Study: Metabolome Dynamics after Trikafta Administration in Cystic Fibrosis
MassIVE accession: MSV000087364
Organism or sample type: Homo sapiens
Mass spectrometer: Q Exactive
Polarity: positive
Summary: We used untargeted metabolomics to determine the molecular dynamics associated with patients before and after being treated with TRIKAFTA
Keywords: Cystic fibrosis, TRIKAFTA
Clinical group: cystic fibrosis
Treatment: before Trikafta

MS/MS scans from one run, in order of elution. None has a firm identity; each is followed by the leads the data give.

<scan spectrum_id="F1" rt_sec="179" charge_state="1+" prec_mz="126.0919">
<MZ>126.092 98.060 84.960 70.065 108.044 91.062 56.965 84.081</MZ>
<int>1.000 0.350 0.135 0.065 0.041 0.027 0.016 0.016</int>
<ion>"C7H12NO+ (precursor)" "C5H8NO+ loss of C2H4" "" "C4H8N+ loss of C3H4O" "" "" "" "C5H10N+ loss of C2H2O"</ion>
</scan>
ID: Best ion formula, uncertain: C7H12NO+. May be an in-source fragment.

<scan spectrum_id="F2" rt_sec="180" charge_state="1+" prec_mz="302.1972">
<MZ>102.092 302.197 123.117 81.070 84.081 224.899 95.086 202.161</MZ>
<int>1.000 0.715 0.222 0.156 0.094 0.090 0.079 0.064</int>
<ion>"C5H12NO+" "C15H28NO5+ (precursor)" "C9H15+" "C6H9+" "C5H10N+" "" "C7H11+" "C14H20N+"</ion>
</scan>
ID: Tentatively CC1(C)CC(OC(=O)CCC(=O)O)CC(C)(C)N1CCO (C15H27NO5, [M+H]+).
Structure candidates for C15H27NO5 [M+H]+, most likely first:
- CC1(C)CC(OC(=O)CCC(=O)O)CC(C)(C)N1CCO 0.64
- CC1(C)CC(O)CC(C)(C)N1CCOC(=O)CCC(=O)O 0.05
- CCON1C(C)(C)CC(OC(=O)CCC(=O)O)CC1(C)C 0.04
- CC(O)N1C(C)(C)CC(OC(=O)CCC(=O)O)CC1(C)C 0.03
- not listed 0.24

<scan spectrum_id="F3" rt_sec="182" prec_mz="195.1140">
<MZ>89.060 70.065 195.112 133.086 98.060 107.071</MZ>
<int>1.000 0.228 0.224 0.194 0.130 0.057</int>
<ion>"" "C4H8N+" "C10H15N2O2+ (precursor)" "" "C5H8NO+ loss of C5H7NO" ""</ion>
</scan>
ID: Best ion formula, uncertain: C10H15N2O2+. A better scan would help confirm this.
Structure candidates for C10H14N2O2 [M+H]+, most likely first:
- O=C1C2CCCN2C(=O)C2CCCN12 0.11
- not listed 0.89

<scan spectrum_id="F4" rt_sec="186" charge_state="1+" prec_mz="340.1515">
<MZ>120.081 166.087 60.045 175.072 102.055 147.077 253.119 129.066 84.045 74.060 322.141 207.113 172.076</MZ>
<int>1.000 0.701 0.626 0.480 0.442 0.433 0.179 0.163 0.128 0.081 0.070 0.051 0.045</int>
<ion>"C8H10N+" "C9H12NO2+" "C2H6NO+" "C6H11N2O4+" "C4H8NO2+" "C5H11N2O3+" "C12H17N2O4+ loss of C3H5NO2" "C5H9N2O2+" "C4H6NO+" "C3H8NO+" "C15H20N3O5+ loss of H2O" "C11H15N2O2+" "C11H10NO+"</ion>
</scan>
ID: [M+H]+ of C15H21N3O6; a weak lead is Ser-Ser-Phe, NC(CO)C(=O)NC(CO)C(=O)NC(Cc1ccccc1)C(=O)O or something close to it.
Structure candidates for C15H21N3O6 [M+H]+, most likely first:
- Ser-Ser-Phe, NC(CO)C(=O)NC(CO)C(=O)NC(Cc1ccccc1)C(=O)O 0.62
- not listed 0.38

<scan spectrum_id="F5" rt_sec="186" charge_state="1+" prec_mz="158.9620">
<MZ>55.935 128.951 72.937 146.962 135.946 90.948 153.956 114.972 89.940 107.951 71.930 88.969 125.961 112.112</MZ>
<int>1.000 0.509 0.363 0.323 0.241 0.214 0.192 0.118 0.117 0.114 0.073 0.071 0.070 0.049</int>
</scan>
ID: Reads as inorganic or metal-containing ion.

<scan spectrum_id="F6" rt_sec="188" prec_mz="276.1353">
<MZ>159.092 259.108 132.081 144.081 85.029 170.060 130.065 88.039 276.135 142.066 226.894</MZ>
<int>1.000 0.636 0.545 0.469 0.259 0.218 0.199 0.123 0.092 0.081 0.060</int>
<ion>"C10H11N2+" "C14H15N2O3+ loss of NH3" "C9H10N+" "C10H10N+" "C4H5O2+" "C11H8NO+" "C9H8N+" "C3H6NO2+" "C14H18N3O3+ (precursor)" "C10H8N+" ""</ion>
</scan>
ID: Likely tryptophylalanine, CC(NC(=O)C(N)Cc1c[nH]c2ccccc12)C(=O)O or a close isomer (C14H17N3O3, [M+H]+).
Structure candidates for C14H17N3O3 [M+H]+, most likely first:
- tryptophylalanine, CC(NC(=O)C(N)Cc1c[nH]c2ccccc12)C(=O)O 0.74
- not listed 0.26

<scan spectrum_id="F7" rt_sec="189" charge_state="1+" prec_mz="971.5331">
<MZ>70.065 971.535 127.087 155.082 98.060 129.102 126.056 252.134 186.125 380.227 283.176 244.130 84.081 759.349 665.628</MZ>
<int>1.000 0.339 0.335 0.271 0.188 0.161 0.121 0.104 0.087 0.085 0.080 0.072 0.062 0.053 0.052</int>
<ion>"C4H8N+" "C45H71N12O12+ (precursor)" "C6H11N2O+" "C7H11N2O2+" "C5H8NO+" "C6H13N2O+" "C6H8NO2+" "C12H18N3O3+" "C8H16N3O2+" "" "" "C10H18N3O4+" "C5H10N+" "" ""</ion>
</scan>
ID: Best ion formula, uncertain: C45H71N12O12+.
Structure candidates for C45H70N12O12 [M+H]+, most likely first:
- NCCCCC(NC(=O)CNC(=O)C1CCCN1C(=O)C1CCCN1C(=O)C1CCCN1C(=O)C1CCCN1C(=O)C1CCCN1C(=O)CN)C(=O)N1CCCC1C(=O)NC(CCC(N)=O)C(=O)O (in silico) 0.11
- not listed 0.89

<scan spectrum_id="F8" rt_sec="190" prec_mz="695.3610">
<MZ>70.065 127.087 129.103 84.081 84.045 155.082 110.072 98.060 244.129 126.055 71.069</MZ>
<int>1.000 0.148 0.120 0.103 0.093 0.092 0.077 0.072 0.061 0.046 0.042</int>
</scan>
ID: By mass alone: 84.081 C5H10N+, 84.045 C4H6NO+, 70.065 C4H8N+. Commonly read as 70.065 (proline immonium), though other structures fit.

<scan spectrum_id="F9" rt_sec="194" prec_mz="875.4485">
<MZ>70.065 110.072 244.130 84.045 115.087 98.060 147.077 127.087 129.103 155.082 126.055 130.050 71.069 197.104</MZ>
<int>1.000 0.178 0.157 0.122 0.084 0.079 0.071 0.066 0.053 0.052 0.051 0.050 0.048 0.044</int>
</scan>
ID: By mass alone: 155.082 C7H11N2O2+, 147.077 C5H11N2O3+, 130.050 C5H8NO3+, 127.087 C6H11N2O+, 115.087 C5H11N2O+, 84.045 C4H6NO+, 70.065 C4H8N+. Commonly read as 70.065 (proline immonium), though other structures fit.

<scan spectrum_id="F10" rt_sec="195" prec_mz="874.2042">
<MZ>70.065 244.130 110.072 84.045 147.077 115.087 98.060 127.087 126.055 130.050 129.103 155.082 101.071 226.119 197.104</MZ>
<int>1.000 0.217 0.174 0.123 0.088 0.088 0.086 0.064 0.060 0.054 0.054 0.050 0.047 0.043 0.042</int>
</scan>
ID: By mass alone: 147.077 C5H11N2O3+, 130.050 C5H8NO3+, 115.087 C5H11N2O+, 84.045 C4H6NO+, 70.065 C4H8N+. Commonly read as 70.065 (proline immonium), though other structures fit.

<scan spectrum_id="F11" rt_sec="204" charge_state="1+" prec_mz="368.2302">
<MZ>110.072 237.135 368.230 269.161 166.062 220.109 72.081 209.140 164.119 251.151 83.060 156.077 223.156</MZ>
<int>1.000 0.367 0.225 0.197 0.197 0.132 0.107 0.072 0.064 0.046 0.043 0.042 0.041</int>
<ion>"C5H8N3+" "C11H17N4O2+" "C17H30N5O4+ (precursor)" "C12H21N4O3+ loss of C5H9NO" "C7H8N3O2+" "C11H14N3O2+" "C4H10N+" "C10H17N4O+" "C9H14N3+" "C12H19N4O2+" "C4H7N2+" "C6H10N3O2+" "C11H19N4O+"</ion>
</scan>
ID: [M+H]+ of C17H29N5O4; a weak lead is CC(C)CC(NC(=O)C(Cc1cnc[nH]1)NC(=O)C(N)C(C)C)C(=O)O or something close to it.
Structure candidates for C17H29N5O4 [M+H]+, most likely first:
- CCC(C)C(NC(=O)C(Cc1cnc[nH]1)NC(=O)C(N)C(C)C)C(=O)O 0.12
- CC(C)CC(NC(=O)C(Cc1cnc[nH]1)NC(=O)C(N)C(C)C)C(=O)O 0.12
- not listed 0.76

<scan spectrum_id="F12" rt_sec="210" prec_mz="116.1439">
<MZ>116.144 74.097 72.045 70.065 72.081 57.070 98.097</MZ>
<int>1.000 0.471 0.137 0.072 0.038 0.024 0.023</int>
<ion>"C7H18N+ (precursor)" "C4H12N+ loss of C3H6" "" "" "C4H10N+ loss of C3H8" "C4H9+ loss of C3H9N" ""</ion>
</scan>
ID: Likely formula C7H17N ([M+H]+, ion C7H18N+).

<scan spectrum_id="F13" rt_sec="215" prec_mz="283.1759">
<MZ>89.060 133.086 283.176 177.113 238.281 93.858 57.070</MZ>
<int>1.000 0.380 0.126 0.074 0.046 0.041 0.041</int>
<ion>"C4H9O2+ (piece *CCOCCO)" "C6H13O3+ (piece *CCOCCOCCO)" "C12H27O7+ (precursor)" "C8H17O4+ (piece *CCOCCOCCOCCO)" "" "" "C4H9+"</ion>
</scan>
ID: Likely Hexaethylene glycol, OCCOCCOCCOCCOCCOCCO (C12H26O7, [M+H]+). Likely class: Organooxygen compounds.
Structure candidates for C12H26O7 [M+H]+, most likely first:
- Hexaethylene glycol, OCCOCCOCCOCCOCCOCCO 0.82
- not listed 0.18

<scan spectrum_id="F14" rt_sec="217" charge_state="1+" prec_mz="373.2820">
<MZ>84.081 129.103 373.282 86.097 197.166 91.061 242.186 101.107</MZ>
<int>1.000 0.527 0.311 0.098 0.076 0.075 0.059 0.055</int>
<ion>"C5H10N+" "C6H13N2O+" "C18H37N4O4+ (precursor)" "C5H12N+" "C11H21N2O+" "" "C12H24N3O2+" "C5H13N2+"</ion>
</scan>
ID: [M+H]+ of C18H36N4O4; a weak lead is Leu-Lys-Leu, CC(C)CC(N)C(=O)NC(CCCCN)C(=O)NC(CC(C)C)C(=O)O or something close to it. Likely class: Polypeptides.

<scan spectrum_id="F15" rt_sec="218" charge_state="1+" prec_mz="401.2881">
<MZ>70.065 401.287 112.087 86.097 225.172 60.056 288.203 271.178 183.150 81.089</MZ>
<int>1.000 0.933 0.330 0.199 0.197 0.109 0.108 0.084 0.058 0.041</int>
<ion>"C4H8N+" "C18H37N6O4+ (precursor)" "C5H10N3+" "C5H12N+" "C11H21N4O+" "" "C12H26N5O3+" "C12H23N4O3+" "C10H19N2O+" ""</ion>
</scan>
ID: [M+H]+ of C18H36N6O4; a weak lead is Arg-Ile-Ile, CCC(C)C(NC(=O)C(NC(=O)C(N)CCCN=C(N)N)C(C)CC)C(=O)O or something close to it.
Structure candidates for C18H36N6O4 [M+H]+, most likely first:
- Arg-Ile-Ile, CCC(C)C(NC(=O)C(NC(=O)C(N)CCCN=C(N)N)C(C)CC)C(=O)O 0.11
- Arg-Leu-Leu, CC(C)CC(NC(=O)C(CC(C)C)NC(=O)C(N)CCCN=C(N)N)C(=O)O 0.05
- Arg-Leu-Ile, CCC(C)C(NC(=O)C(CC(C)C)NC(=O)C(N)CCCN=C(N)N)C(=O)O 0.04
- not listed 0.80

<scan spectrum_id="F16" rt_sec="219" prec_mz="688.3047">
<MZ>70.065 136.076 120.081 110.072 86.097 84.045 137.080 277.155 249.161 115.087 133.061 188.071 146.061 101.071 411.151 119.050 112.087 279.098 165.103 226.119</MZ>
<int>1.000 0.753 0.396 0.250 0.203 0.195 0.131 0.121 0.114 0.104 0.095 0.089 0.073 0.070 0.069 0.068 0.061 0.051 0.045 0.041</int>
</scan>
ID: Likely formula C32H42N6O11 ([M+H]+, ion C32H43N6O11+). What was isolated is the M+1 isotope of that ion.

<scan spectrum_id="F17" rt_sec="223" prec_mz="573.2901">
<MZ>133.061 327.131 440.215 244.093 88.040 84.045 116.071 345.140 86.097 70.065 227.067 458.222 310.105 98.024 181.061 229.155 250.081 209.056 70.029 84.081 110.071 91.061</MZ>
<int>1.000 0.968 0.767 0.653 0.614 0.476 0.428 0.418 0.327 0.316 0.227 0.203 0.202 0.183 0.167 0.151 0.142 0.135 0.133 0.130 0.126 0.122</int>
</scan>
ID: By mass alone: 116.071 C5H10NO2+, 110.071 C5H8N3+, 98.024 C4H4NO2+, 88.040 C3H6NO2+, 86.097 C5H12N+, 84.081 C5H10N+, 84.045 C4H6NO+, 70.065 C4H8N+, 70.029 C3H4NO+. Commonly read as 86.097 (leucine or isoleucine immonium), 84.045 (glutamate or glutamine fragment), 70.065 (proline immonium), though other structures fit.

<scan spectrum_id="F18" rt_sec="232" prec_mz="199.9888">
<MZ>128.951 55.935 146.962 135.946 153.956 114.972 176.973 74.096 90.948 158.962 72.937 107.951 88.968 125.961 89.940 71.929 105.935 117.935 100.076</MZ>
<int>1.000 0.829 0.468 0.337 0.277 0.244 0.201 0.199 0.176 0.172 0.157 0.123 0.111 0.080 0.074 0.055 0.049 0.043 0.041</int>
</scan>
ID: Reads as inorganic or metal-containing ion.

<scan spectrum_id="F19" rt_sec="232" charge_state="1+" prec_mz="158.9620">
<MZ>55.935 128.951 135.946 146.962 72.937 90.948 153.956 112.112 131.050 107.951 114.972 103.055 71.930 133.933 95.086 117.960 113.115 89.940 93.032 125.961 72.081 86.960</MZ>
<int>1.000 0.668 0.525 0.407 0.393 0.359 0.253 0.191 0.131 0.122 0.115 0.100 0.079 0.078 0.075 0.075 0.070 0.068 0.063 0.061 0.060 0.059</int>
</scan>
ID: Reads as inorganic or metal-containing ion.

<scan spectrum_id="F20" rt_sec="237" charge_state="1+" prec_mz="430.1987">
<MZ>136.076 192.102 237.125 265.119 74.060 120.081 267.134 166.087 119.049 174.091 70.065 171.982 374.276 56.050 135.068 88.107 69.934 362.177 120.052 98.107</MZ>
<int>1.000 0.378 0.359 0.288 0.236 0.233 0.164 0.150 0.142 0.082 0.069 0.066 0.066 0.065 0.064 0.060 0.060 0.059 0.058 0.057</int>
<ion>"C8H10NO+" "C11H14NO2+" "C12H17N2O3+" "C13H17N2O4+" "C3H8NO+" "C8H10N+" "C13H19N2O4+" "C9H12NO2+" "C8H7O+" "" "C4H8N+" "" "" "C3H6N+" "" "" "" "" "" ""</ion>
</scan>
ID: Likely Tyr-Thr-Phe, CC(O)C(NC(=O)C(N)Cc1ccc(O)cc1)C(=O)NC(Cc1ccccc1)C(=O)O or a close isomer (C22H27N3O6, [M+H]+).
Structure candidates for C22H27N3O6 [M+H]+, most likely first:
- Tyr-Thr-Phe, CC(O)C(NC(=O)C(N)Cc1ccc(O)cc1)C(=O)NC(Cc1ccccc1)C(=O)O 0.74
- not listed 0.26

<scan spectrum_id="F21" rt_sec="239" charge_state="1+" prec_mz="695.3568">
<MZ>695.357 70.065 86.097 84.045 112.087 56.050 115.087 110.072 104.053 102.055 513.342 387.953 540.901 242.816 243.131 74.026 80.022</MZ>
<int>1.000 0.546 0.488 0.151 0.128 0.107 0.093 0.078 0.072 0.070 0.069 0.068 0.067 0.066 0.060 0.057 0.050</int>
<ion>"C38H51N2O10+ (precursor)" "C4H8N+" "C5H12N+" "C4H6NO+" "" "C3H6N+" "C5H11N2O+" "" "" "C4H8NO2+" "" "" "" "" "" "" ""</ion>
</scan>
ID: Best ion formula, uncertain: C38H51N2O10+. This ion alone may not settle the call.

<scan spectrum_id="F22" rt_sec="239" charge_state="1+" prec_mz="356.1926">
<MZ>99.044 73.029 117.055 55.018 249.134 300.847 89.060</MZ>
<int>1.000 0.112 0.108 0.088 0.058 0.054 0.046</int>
<ion>"C5H7O2+" "C3H5O2+" "C5H9O3+" "C3H3O+" "C11H21O6+" "" "C4H9O2+"</ion>
</scan>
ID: Tentatively O=C(O)CCOCCOCCOCCOCCOCCC(=O)O (C14H26O9, [M+NH4]+). Likely class: Carboxylic acids and derivatives.
Structure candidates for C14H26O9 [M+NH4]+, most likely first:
- O=C(O)CCOCCOCCOCCOCCOCCC(=O)O 0.52
- not listed 0.48
